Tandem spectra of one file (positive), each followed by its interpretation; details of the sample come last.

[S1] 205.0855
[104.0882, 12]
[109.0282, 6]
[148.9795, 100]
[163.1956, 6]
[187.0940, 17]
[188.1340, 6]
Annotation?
Tentative composition C12H13O3+. A better scan would help confirm this. Some main peaks are unassigned, so the spectrum may be mixed. Eluted at 8.4 min.

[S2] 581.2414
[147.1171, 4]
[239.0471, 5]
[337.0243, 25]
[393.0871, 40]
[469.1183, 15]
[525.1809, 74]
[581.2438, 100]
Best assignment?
Neutral losses: C4H8 to 525.1809. Low-mass fragments fit 147.1171 C11H15+. Eluted at 7.9 min.

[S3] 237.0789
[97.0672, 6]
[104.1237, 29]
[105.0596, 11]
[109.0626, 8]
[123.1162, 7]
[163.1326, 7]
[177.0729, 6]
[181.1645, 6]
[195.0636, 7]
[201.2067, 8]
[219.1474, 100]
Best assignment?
Unknown. Eluted at 8.3 min.

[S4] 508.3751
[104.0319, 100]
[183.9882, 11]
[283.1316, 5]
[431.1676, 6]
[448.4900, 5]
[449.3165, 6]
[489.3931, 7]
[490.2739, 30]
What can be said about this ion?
Tentative composition C26H55NO6P+. A better scan would help confirm this. Some main peaks are unassigned, so the spectrum may be mixed. Eluted at 8.4 min.

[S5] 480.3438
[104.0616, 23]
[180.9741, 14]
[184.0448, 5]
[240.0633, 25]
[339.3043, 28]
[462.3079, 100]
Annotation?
The ion is C24H51NO6P+. A better scan would help confirm this. Eluted at 8.2 min.

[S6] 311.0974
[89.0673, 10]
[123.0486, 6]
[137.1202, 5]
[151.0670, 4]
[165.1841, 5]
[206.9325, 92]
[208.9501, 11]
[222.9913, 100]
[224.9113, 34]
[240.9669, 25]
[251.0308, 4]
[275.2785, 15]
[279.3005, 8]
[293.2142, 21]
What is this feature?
Likely siloxane background ion. A better scan would help confirm this. Eluted at 8.3 min.

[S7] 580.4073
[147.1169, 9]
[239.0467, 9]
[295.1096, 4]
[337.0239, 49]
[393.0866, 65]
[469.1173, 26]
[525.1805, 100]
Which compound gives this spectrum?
Tentative composition C28H59N3O7P+. A better scan would help confirm this. Some main peaks are unassigned, so the spectrum may be mixed. Eluted at 7.8 min.

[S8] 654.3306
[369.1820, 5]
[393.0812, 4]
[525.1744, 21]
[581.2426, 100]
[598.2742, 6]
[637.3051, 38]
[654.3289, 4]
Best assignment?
C33H54NO8P2+; most likely C33H50O8P2 as [M+NH4]+. No structure assigned. A better scan would help confirm this. Eluted at 7.8 min.
Chance of each structure for C33H50O8P2 [M+NH4]+: CC(C)(C)c1ccc(OP2(=O)OCC3(CO2)COP(=O)(Oc2ccc(C(C)(C)C)cc2C(C)(C)C)OC3)c(C(C)(C)C)c1 28% | not listed 72%
Peak formulas, by exact mass: 369.1820 = C19H30O5P+ | 581.2426 = C29H43O8P2+ loss of C4H11N | 637.3051 = C33H51O8P2+ loss of NH3 | 654.3289 = precursor

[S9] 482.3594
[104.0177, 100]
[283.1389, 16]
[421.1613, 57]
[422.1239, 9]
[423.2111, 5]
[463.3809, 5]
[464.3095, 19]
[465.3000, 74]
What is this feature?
The ion is C24H53NO6P+. A better scan would help confirm this. Some main peaks are unassigned, so the spectrum may be mixed. Eluted at 8.4 min.

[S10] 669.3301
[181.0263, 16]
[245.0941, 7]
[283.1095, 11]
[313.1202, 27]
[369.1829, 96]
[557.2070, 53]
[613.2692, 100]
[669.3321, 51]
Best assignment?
Ranked ion formulas (unconfirmed): C34H55O9P2+ (100% of fragment height). Neutral losses: C4H8 to 613.2692. Eluted at 8.1 min.

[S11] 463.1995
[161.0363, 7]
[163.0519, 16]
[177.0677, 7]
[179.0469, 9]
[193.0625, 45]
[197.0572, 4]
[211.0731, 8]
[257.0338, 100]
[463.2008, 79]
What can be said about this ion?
Ranked ion formulas (unconfirmed): C21H37O7P2+ (100% of fragment height). Eluted at 8.0 min.

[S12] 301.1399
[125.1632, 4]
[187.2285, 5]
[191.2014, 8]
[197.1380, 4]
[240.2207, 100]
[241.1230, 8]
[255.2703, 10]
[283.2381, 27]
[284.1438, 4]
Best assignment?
The ion is C16H22NaO4+. Another ion of the same compound would help confirm this. Eluted at 8.3 min.

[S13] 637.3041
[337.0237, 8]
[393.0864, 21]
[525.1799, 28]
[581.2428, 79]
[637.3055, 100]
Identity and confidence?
Tentatively CC(C)(C)c1ccc(OP2(=O)OCC3(CO2)COP(=O)(Oc2ccc(C(C)(C)C)cc2C(C)(C)C)OC3)c(C(C)(C)C)c1 (C33H50O8P2, [M+H]+). A better scan would help confirm this. Eluted at 8.3 min.
Chance of each structure for C33H50O8P2 [M+H]+: CC(C)(C)c1ccc(OP2(=O)OCC3(CO2)COP(=O)(Oc2ccc(C(C)(C)C)cc2C(C)(C)C)OC3)c(C(C)(C)C)c1 59% | not listed 41%
Peak formulas, by exact mass: 337.0237 = C11H15O8P2+ | 393.0864 = C15H23O8P2+ | 525.1799 = C25H35O8P2+ | 581.2428 = C29H43O8P2+ loss of C4H8 | 637.3055 = precursor

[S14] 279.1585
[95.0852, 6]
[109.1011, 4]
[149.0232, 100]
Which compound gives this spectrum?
[M+H]+ of C16H22O4; a weak lead is Dibutyl phthalate, CCCCOC(=O)c1ccccc1C(=O)OCCCC or something close to it. Likely class: Benzene and substituted derivatives. Eluted at 8.3 min.
Chance of each structure for C16H22O4 [M+H]+: Dibutyl phthalate, CCCCOC(=O)c1ccccc1C(=O)OCCCC 51% | Diisobutyl phthalate, CC(C)COC(=O)c1ccccc1C(=O)OCC(C)C 7% | MEHP, CCCCC(CC)COC(=O)c1ccccc1C(=O)O 5% | not listed 37%
Peak formulas, by exact mass: 95.0852 = C7H11+ | 109.1011 = C8H13+ | 149.0232 = C8H5O3+

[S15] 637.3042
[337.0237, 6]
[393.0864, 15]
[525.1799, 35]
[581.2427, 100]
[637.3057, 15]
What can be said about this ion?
Tentative composition C33H51O8P2+. Another ion of the same compound would help confirm this. Eluted at 7.8 min.
Peak formulas, by exact mass: 337.0237 = C11H15O8P2+ | 393.0864 = C15H23O8P2+ | 525.1799 = C25H35O8P2+ | 581.2427 = C29H43O8P2+ loss of C4H8 | 637.3057 = precursor

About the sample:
Sample origin: Homo sapiens
MS platform: LTQ Velos ETD
Preparation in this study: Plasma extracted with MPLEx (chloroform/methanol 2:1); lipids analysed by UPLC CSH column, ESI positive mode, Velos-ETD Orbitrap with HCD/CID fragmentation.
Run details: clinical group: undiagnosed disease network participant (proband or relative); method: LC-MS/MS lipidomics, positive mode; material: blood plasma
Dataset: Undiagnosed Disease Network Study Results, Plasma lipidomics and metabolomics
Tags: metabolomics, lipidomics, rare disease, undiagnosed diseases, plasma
